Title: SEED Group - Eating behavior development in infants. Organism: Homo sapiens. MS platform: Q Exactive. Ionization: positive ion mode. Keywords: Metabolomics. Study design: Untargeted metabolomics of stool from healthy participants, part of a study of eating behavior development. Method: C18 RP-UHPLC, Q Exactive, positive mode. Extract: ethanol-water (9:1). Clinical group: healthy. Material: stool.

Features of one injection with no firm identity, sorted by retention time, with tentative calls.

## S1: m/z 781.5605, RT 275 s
357.2788|100.0 C24H37O2+,353.2476|68.3 C24H33O2+,335.2364|33.5 C24H31O+,371.2581|26.9 C24H35O3+,271.1688|20.3 C18H23O2+,389.2685|17.6 C24H37O4+,317.2259|12.6 C24H29+,253.1584|11.1 C18H21O+,245.1533|9.9 C16H21O2+,235.1481|9.9 C18H19+
-> Best ion formula, uncertain: C48H77O8+. (p = 0.78)

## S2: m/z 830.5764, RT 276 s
353.2477|100.0 C24H33O2+,389.2687|54.7 C24H37O4+,371.2581|40.3 C24H35O3+,335.2366|38.3 C24H31O+,271.1689|22.4 C18H23O2+,424.3057|13.7 C24H42NO5+,317.2262|13.1 C24H29+,245.1535|12.9 C16H21O2+,253.1586|11.0 C18H21O+,407.2794|10.9 C24H39O5+
-> Tentatively CC(CCC(=O)O)C1CCC2C3C(=O)C(O)C4CC(O)CCC4(C)C3CCC12C or a related isomer (C24H38O5, [2M+NH4]+). This ion alone may not settle the call. (p = 0.67)

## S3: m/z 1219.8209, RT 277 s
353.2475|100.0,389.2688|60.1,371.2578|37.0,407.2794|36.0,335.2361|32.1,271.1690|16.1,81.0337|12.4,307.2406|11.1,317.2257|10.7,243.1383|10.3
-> Small ions: 81.0337 C5H5O+. Formula: undetermined. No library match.

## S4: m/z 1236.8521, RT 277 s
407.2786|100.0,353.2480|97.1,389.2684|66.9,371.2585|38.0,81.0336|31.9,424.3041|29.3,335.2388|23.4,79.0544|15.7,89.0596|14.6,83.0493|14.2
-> Small ions: 89.0596 C4H9O2+, 83.0493 C5H7O+, 81.0336 C5H5O+, 79.0544 C6H7+. Formula: undetermined. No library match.

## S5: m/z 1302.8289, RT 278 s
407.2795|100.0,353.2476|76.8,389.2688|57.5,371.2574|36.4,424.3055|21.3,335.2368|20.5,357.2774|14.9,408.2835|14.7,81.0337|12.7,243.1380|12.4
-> Small ions: 81.0337 C5H5O+. Formula: undetermined. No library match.

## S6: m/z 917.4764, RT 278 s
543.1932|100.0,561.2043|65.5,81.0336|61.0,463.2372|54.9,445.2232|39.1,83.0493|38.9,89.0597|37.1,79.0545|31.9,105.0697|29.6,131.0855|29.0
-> Small ions: 131.0855 C10H11+, 105.0697 C8H9+, 89.0597 C4H9O2+, 83.0493 C5H7O+, 81.0336 C5H5O+, 79.0545 C6H7+. Commonly read as 89.0597 (polyethylene glycol unit), though other structures fit. Formula: undetermined. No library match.

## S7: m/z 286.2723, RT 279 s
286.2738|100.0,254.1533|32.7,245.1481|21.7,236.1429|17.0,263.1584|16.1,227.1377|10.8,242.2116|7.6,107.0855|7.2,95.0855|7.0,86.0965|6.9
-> Small ions: 86.0965 C5H12N+. Commonly read as 86.0965 (leucine or isoleucine immonium), though other structures fit. Formula: undetermined. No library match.

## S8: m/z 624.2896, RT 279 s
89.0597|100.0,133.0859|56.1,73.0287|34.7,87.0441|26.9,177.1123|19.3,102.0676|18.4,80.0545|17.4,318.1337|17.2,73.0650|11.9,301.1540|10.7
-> Small ions: 89.0597 C4H9O2+, 87.0441 C4H7O2+, 73.0650 C4H9O+, 73.0287 C3H5O2+. Commonly read as 89.0597 (polyethylene glycol unit), though other structures fit. Formula: undetermined. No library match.

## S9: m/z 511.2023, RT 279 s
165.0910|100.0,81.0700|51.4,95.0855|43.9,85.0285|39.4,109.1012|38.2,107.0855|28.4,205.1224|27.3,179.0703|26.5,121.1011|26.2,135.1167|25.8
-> Small ions: 135.1167 C10H15+, 109.1012 C8H13+, 107.0855 C8H11+, 95.0855 C7H11+, 85.0285 C4H5O2+, 81.0700 C6H9+. Formula: undetermined. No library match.

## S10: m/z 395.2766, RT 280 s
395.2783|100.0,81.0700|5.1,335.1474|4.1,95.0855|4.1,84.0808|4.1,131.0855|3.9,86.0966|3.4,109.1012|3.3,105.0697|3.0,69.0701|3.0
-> Small ions: 131.0855 C10H11+, 109.1012 C8H13+, 105.0697 C8H9+, 95.0855 C7H11+, 86.0966 C5H12N+, 84.0808 C5H10N+, 81.0700 C6H9+, 69.0701 C5H9+. Commonly read as 86.0966 (leucine or isoleucine immonium), 84.0808 (lysine or pipecolate immonium), though other structures fit. Formula: undetermined. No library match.

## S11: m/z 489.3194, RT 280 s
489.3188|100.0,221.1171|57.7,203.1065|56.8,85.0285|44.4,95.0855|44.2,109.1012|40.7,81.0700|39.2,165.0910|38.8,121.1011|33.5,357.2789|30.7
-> Losses from the precursor: C5H8O4 to 357.2789. Small ions: 109.1012 C8H13+, 95.0855 C7H11+, 85.0285 C4H5O2+, 81.0700 C6H9+. Formula: undetermined. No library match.

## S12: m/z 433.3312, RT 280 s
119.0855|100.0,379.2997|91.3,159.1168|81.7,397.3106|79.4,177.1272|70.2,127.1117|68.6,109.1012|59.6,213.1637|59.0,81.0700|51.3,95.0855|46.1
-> Losses from the precursor: 2 H2O to 397.3106, 3 H2O to 379.2997. Small ions: 159.1168 C12H15+, 119.0855 C9H11+, 109.1012 C8H13+, 95.0855 C7H11+, 81.0700 C6H9+. Formula: undetermined. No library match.

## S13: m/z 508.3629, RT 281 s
100.0756|100.0 C5H10NO+,454.3315|56.2 C29H44NO3+ loss of 3 H2O,118.0861|30.0 C5H12NO2+,83.0492|25.7 C5H7O+,337.2521|21.8,200.1280|15.6 C10H18NO3+,472.3422|12.7 C29H46NO4+ loss of 2 H2O,319.2416|10.9,101.0597|10.2 C5H9O2+,209.1326|9.4 C16H17+
-> Likely Val-CA, CC(C)C(NC(=O)CCC(C)C1CCC2C3C(O)CC4CC(O)CCC4(C)C3CC(O)C12C)C(=O)O or a close isomer (C29H49NO6, [M+H]+). (p = 0.71)

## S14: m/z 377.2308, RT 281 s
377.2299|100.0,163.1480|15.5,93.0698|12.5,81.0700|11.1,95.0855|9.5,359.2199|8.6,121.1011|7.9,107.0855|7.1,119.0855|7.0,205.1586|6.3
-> Losses from the precursor: H2O to 359.2199. Small ions: 163.1480 C12H19+, 119.0855 C9H11+, 107.0855 C8H11+, 95.0855 C7H11+, 93.0698 C7H9+, 81.0700 C6H9+. Formula: undetermined. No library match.

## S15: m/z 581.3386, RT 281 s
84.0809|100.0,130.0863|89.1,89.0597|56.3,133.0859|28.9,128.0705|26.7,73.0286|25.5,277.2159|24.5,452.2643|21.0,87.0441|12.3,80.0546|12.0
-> Small ions: 130.0863 C6H12NO2+, 89.0597 C4H9O2+, 87.0441 C4H7O2+, 84.0809 C5H10N+, 73.0286 C3H5O2+. Commonly read as 89.0597 (polyethylene glycol unit), 84.0809 (lysine or pipecolate immonium), though other structures fit. Formula: undetermined. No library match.

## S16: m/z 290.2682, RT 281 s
290.2684|100.0 C16H36NO3+ (precursor),228.2322|52.5 C14H30NO+ loss of C2H6O2,153.1273|12.0 C10H17O+ loss of C6H19NO2,88.0757|11.3 C4H10NO+,102.0913|8.3 C5H12NO+ loss of C11H24O2,70.0654|4.5 C4H8N+,229.2354|3.8,95.0854|3.7 C7H11+ loss of C9H25NO3,272.2579|3.5 C16H34NO2+ loss of H2O,84.0808|3.3 C5H10N+
-> Likely 2-[decyl-[2-(2-hydroxyethoxy)ethyl]amino]ethanol, CCCCCCCCCCN(CCO)CCOCCO or a close isomer (C16H35NO3, [M+H]+). (p = 0.73).
Structure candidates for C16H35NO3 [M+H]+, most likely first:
  2-[decyl-[2-(2-hydroxyethoxy)ethyl]amino]ethanol, CCCCCCCCCCN(CCO)CCOCCO (0.73)
  something else (0.27)

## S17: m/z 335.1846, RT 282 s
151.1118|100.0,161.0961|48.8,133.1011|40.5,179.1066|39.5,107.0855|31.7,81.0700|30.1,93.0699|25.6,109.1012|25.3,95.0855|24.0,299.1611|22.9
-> Small ions: 151.1118 C10H15O+, 109.1012 C8H13+, 107.0855 C8H11+, 95.0855 C7H11+, 93.0699 C7H9+, 81.0700 C6H9+. Formula: undetermined. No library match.

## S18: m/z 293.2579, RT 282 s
293.2581|100.0 C18H33N2O+ (precursor),84.0808|62.7 C5H10N+,126.0913|33.5 C7H12NO+ loss of C11H21N,234.2216|7.3 C16H28N+ loss of C2H5NO,86.0965|6.6 C5H12N+,81.0700|5.4 C6H9+,128.1069|4.8 C7H14NO+ loss of C11H19N,275.1997|4.8,95.0855|4.3 C7H11+ loss of C11H22N2O,67.0545|4.1 C5H7+
-> Best ion formula, uncertain: C18H33N2O+. (p = 0.55).
Structure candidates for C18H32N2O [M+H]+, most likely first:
  CC(=O)N1CCCC2C(CC3CCCCN3)CC(C)CC21 (0.10)
  something else (0.90)

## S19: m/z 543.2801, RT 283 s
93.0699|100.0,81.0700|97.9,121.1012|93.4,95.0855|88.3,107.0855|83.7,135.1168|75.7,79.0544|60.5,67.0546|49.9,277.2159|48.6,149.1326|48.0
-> Formula candidates: C27H43O11+ 0.75. If right, neutral C27H42O11, [M+H]+. If C27H43O11+: assigned ions: 277.2159 C18H29O2+, 149.1326 C11H17+, 135.1168 C10H15+, 107.0855 C8H11+, 95.0855 C7H11+, 93.0699 C7H9+, 81.0700 C6H9+, 79.0544 C6H7+, 67.0546 C5H7+. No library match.

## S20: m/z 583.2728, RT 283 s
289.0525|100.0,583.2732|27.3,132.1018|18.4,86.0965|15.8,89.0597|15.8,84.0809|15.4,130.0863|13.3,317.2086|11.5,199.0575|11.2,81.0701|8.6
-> Small ions: 130.0863 C6H12NO2+, 89.0597 C4H9O2+, 86.0965 C5H12N+, 84.0809 C5H10N+, 81.0701 C6H9+. Commonly read as 89.0597 (polyethylene glycol unit), 86.0965 (leucine or isoleucine immonium), 84.0809 (lysine or pipecolate immonium), though other structures fit. Formula: undetermined. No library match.

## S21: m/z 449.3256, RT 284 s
177.0910|100.0 C11H13O2+,175.0753|41.8 C11H11O2+,85.0648|22.7 C5H9O+,95.0855|10.6 C7H11+,109.1012|10.6 C8H13+,81.0700|9.5 C6H9+,191.1066|8.2 C12H15O2+,137.0457|6.8,245.1483|6.1,137.0595|5.7 C8H9O2+
-> Best ion formula, uncertain: C27H45O5+. (p = 0.80)

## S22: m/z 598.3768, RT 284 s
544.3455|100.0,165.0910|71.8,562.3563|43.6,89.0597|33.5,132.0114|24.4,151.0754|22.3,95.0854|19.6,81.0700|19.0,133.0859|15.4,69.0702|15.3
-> Losses from the precursor: 2 H2O to 562.3563, 3 H2O to 544.3455. Small ions: 95.0854 C7H11+, 89.0597 C4H9O2+, 81.0700 C6H9+, 69.0702 C5H9+. Commonly read as 89.0597 (polyethylene glycol unit), though other structures fit. Formula candidates: C32H56NO7S+ 0.11. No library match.

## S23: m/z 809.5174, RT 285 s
89.0597|100.0,133.0859|46.1,81.0336|38.7 C5H5O+,87.0441|31.4 C4H7O2+,183.1376|30.1 C11H19O2+,79.0544|29.7 C6H7+,81.0700|27.3 C6H9+,83.0492|22.8 C5H7O+,93.0699|22.6 C7H9+,139.1117|19.2 C9H15O+
-> Best ion formula, uncertain: C48H73O10+. (p = 0.77)

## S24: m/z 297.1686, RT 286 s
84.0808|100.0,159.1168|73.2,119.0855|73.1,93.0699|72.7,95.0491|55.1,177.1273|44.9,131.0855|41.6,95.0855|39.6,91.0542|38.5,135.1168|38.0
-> Losses from the precursor: C6H10O5 to 135.1168. Small ions: 159.1168 C12H15+, 135.1168 C10H15+, 131.0855 C10H11+, 119.0855 C9H11+, 95.0855 C7H11+, 93.0699 C7H9+, 91.0542 C7H7+, 84.0808 C5H10N+. Commonly read as 91.0542 (benzyl or tropylium), 84.0808 (lysine or pipecolate immonium), though other structures fit. Formula: undetermined. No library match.

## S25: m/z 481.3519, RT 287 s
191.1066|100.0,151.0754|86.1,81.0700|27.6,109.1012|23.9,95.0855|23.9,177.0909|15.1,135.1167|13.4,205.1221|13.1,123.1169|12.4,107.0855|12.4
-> Small ions: 135.1167 C10H15+, 123.1169 C9H15+, 109.1012 C8H13+, 107.0855 C8H11+, 95.0855 C7H11+, 81.0700 C6H9+. Formula: undetermined. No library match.

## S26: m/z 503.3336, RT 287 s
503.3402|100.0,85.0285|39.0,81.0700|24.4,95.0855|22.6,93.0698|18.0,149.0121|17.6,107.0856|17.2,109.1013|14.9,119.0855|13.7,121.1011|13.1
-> Small ions: 119.0855 C9H11+, 109.1013 C8H13+, 107.0856 C8H11+, 95.0855 C7H11+, 93.0698 C7H9+, 85.0285 C4H5O2+, 81.0700 C6H9+. Formula candidates: C25H47N2O8+ 0.10. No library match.

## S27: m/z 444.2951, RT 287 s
444.2970|100.0 C23H42NO7+ (precursor),151.0754|64.0 C9H11O2+,212.2008|59.3 C13H26NO+,85.0284|49.3 C4H5O2+,191.1066|45.9 C12H15O2+,109.1012|45.3 C8H13+,81.0700|41.0 C6H9+,95.0855|38.1 C7H11+,97.0647|34.3 C6H9O+,86.0965|34.1 C5H12N+
-> Best ion formula, uncertain: C23H42NO7+. (p = 0.56)

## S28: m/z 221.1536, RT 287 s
174.9849|100.0,221.1532|66.6 C14H21O2+ (precursor),161.1325|64.0 C12H17+ loss of C2H4O2,93.0699|59.5 C7H9+ loss of C7H12O2,119.0855|53.3 C9H11+ loss of C5H10O2,81.0700|50.8 C6H9+ loss of C8H12O2,198.0010|42.9,203.1431|42.8 C14H19O+ loss of H2O,105.0699|38.9 C8H9+ loss of C6H12O2,95.0855|38.4 C7H11+ loss of C7H10O2
-> Composition C14H21O2+; not identified further. (p = 1.00)

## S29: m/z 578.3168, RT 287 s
277.2158|100.0 C18H29O2+,121.1012|79.1,93.0699|73.8 C7H9+,81.0700|67.7 C6H9+,95.0855|66.3 C7H11+,135.1168|63.9 C10H15+,107.0855|63.2 C8H11+,149.1325|43.6 C11H17+,109.1012|41.8 C8H13+,79.0544|38.2 C6H7+
-> Best ion formula, uncertain: C27H48NO12+. (p = 0.74)

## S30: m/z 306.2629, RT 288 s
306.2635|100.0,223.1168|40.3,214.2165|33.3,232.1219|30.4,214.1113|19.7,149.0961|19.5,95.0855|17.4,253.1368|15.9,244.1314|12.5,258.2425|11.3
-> Best ion formula, uncertain: C16H36NO4+. A better scan would help confirm this.

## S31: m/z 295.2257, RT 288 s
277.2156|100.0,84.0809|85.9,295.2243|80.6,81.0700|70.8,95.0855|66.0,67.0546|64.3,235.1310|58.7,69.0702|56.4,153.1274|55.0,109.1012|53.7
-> Losses from the precursor: H2O to 277.2156. Small ions: 153.1274 C10H17O+, 109.1012 C8H13+, 95.0855 C7H11+, 84.0809 C5H10N+, 81.0700 C6H9+, 69.0702 C5H9+, 67.0546 C5H7+. Commonly read as 84.0809 (lysine or pipecolate immonium), though other structures fit. Formula: undetermined. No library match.

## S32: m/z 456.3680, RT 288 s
385.3101|100.0 C26H41O2+ loss of H9NO3,129.0909|34.3 C7H13O2+,403.3204|26.4 C26H43O3+ loss of 2 H2O + NH3,367.2995|18.1 C26H39O+ loss of H11NO4,349.2890|16.4,253.1947|15.1,386.3135|14.2,145.1011|12.6 C11H13+,95.0854|12.5 C7H11+,159.1168|11.7 C12H15+
-> Tentatively CC(O)C(O)CCC(C)C1CCC2C3C(O)CC4CC(O)CCC4(C)C3CC(O)C12C or a related isomer (C26H46O5, [M+NH4]+). (p = 0.52).
Structure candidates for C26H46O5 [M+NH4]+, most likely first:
  CC(O)C(O)CCC(C)C1CCC2C3C(O)CC4CC(O)CCC4(C)C3CC(O)C12C (0.22)
  CC(CCC(O)CCO)C1CCC2C3C(O)CC4CC(O)CCC4(C)C3CC(O)C12C (0.13)
  something else (0.65)

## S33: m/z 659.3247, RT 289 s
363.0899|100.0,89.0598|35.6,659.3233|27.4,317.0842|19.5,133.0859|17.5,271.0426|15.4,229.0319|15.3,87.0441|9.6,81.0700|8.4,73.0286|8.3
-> Small ions: 89.0598 C4H9O2+, 87.0441 C4H7O2+, 81.0700 C6H9+, 73.0286 C3H5O2+. Commonly read as 89.0598 (polyethylene glycol unit), though other structures fit. Formula: undetermined. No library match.

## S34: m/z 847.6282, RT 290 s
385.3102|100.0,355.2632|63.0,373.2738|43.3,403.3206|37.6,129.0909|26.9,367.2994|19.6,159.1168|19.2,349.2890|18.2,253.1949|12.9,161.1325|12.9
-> Small ions: 161.1325 C12H17+, 159.1168 C12H15+. Formula: undetermined. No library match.
